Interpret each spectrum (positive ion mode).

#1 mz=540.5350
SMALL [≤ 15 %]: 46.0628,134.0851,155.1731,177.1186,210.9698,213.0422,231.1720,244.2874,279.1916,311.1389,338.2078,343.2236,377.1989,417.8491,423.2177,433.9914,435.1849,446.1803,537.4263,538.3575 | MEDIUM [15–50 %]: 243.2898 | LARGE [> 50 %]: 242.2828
Tentative composition C34H70NO3+. Retention 430 s.
Peak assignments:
  m/z 242.2828 C16H36N+

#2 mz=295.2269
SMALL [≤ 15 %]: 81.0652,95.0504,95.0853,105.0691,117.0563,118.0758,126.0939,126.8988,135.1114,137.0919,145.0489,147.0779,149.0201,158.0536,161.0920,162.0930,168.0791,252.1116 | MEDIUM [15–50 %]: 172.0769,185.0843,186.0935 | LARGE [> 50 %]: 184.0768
Low-mass fragments fit 95.0853 C7H11+. No confident formula. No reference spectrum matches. Retention 431 s.

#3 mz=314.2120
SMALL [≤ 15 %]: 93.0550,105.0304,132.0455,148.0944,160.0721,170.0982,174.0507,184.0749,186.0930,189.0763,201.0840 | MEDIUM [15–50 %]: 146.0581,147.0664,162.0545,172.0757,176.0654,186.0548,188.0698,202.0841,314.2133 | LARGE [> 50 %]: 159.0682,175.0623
C20H28NO2+; most likely C20H27NO2 as [M+H]+. No structure assigned. Likely class: Quinolines and derivatives. Retention 434 s.
Ranked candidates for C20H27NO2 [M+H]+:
  1-hydroxy-2-[(Z)-undec-4-enyl]quinolin-4-one, CCCCCCC=CCCCc1cc(=O)c2ccccc2n1O 38%
  2-((Z)-undec-4'-enyl)-4-hydroxyquinoline N-oxide, CCCCCCC=CCCCc1cc(O)c2ccccc2[n+]1[O-] 5%
  1-methoxy-3-methyl-2-[(E)-non-2-enyl]quinolin-4-one, CCCCCCC=CCc1c(C)c(=O)c2ccccc2n1OC 5%
  none of these 52%
Peak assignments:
  m/z 162.0545 C9H8NO2+ (loss of C11H20)
  m/z 172.0757 C11H10NO+ (loss of C9H18O)
  m/z 186.0548 C11H8NO2+ (loss of C9H20)
  m/z 188.0698 C11H10NO2+ (loss of C9H18)
  m/z 202.0841 C12H12NO2+ (loss of C8H16)
  m/z 314.2133 C20H28NO2+ precursor

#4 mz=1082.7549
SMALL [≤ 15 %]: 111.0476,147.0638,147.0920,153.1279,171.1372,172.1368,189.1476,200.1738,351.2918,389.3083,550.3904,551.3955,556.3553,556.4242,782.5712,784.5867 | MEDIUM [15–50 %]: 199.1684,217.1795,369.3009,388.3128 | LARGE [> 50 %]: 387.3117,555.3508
Tentative composition C56H108NO18+. Another ion of the same compound would help confirm this. Retention 488 s.
Peak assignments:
  m/z 153.1279 C10H17O+
  m/z 171.1372 C10H19O2+
  m/z 189.1476 C10H21O3+
  m/z 199.1684 C12H23O2+
  m/z 217.1795 C12H25O3+
  m/z 784.5867 C44H82NO10+

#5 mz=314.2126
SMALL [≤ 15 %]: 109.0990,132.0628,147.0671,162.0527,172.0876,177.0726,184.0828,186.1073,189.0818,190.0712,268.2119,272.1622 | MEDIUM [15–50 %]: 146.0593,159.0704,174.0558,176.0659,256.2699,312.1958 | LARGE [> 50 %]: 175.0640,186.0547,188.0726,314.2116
Tentative composition C20H28NO2+. Some main peaks are unassigned, so the spectrum may be mixed. Retention 497 s.

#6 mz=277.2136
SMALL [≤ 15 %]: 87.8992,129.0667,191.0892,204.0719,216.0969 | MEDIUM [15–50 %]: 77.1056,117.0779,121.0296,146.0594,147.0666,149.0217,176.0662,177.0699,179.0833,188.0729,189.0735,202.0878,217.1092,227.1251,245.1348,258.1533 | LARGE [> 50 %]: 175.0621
No confident formula. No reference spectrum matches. Retention 501 s.

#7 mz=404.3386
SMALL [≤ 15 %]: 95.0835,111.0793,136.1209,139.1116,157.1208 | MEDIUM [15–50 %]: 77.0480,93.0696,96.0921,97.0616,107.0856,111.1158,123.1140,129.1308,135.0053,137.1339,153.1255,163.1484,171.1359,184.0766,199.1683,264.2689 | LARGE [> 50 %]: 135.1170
Low-mass fragments fit 163.1484 C12H19+, 135.1170 C10H15+, 111.1158 C8H15+, 107.0856 C8H11+, 93.0696 C7H9+. Formula candidates: C22H46NO5+ (69% of fragment height). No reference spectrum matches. Retention 515 s.

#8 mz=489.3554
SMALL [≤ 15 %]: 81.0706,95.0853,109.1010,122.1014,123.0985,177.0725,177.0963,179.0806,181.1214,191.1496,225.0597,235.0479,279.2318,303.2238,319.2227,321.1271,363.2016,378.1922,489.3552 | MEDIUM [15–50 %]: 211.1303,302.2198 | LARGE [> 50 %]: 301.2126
Tentative composition C30H49O5+. Retention 552 s.
Peak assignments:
  m/z 81.0706 C6H9+
  m/z 95.0853 C7H11+
  m/z 109.1010 C8H13+
  m/z 181.1214 C11H17O2+
  m/z 211.1303 C12H19O3+
  m/z 279.2318 C18H31O2+
  m/z 301.2126 C20H29O2+ (loss of C10H20O3)
  m/z 489.3552 C30H49O5+ precursor

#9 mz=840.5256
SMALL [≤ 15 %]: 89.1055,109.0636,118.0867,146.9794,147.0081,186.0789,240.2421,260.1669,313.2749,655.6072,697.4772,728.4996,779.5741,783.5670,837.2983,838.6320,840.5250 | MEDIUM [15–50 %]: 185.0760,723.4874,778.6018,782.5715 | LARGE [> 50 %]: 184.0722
Low-mass fragments fit 118.0867 C5H12NO2+. No confident formula. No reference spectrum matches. Retention 556 s.

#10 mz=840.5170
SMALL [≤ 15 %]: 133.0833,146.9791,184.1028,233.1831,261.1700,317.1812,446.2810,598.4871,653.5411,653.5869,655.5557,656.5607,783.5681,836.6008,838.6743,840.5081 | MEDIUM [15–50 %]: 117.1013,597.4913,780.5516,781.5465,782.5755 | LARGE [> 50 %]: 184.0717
Tentatively the lipid PC 40:10;O2 (C48H76NO10P, [M+H-H2O]+). Retention 603 s.

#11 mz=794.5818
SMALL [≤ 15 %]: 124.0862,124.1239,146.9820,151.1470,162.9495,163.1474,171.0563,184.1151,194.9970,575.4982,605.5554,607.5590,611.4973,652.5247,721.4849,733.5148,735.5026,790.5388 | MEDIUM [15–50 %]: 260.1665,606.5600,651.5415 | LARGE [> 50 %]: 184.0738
Neutral losses: C3H9N to 735.5026. Low-mass fragments fit 163.1474 C12H19+. No confident formula. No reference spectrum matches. Retention 607 s.

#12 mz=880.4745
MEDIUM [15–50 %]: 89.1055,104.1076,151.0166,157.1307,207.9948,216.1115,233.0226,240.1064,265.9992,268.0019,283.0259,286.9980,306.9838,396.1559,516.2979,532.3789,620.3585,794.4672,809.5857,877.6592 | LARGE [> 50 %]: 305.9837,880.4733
Neutral losses: C3H2O3 to 794.4672. Low-mass fragments fit 104.1076 C5H14NO+. Often a marker: 104.1076 (choline); isomers are possible. No confident formula. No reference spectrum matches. Retention 627 s.

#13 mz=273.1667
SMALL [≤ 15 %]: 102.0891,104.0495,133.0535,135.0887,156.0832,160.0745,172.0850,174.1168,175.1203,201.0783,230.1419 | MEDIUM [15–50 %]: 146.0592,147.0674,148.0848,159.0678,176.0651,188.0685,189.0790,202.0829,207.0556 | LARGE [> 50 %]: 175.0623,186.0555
Low-mass fragments fit 104.0495 C7H6N+. No confident formula. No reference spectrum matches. Retention 640 s.

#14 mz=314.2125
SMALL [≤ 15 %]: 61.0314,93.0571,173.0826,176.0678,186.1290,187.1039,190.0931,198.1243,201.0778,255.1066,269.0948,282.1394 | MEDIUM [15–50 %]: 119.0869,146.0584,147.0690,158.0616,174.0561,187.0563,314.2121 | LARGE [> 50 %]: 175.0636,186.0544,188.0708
Tentative composition C20H28NO2+. Retention 654 s.
Peak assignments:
  m/z 146.0584 C9H8NO+ (loss of C11H20O)
  m/z 186.0544 C11H8NO2+ (loss of C9H20)
  m/z 188.0708 C11H10NO2+ (loss of C9H18)
  m/z 314.2121 C20H28NO2+ precursor

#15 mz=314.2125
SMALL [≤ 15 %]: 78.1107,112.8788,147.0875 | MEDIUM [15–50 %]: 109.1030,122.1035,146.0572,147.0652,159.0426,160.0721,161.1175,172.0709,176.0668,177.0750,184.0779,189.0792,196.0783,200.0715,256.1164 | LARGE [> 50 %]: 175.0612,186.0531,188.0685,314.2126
Tentative composition C20H28NO2+. Retention 750 s.

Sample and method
Source given for the study: Homo sapiens
MS platform: maXis
Preparation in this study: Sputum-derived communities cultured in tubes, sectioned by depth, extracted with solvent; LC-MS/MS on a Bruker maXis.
Run details: material: sputum culture section
Dataset: 3D WinCF Tubes
Repository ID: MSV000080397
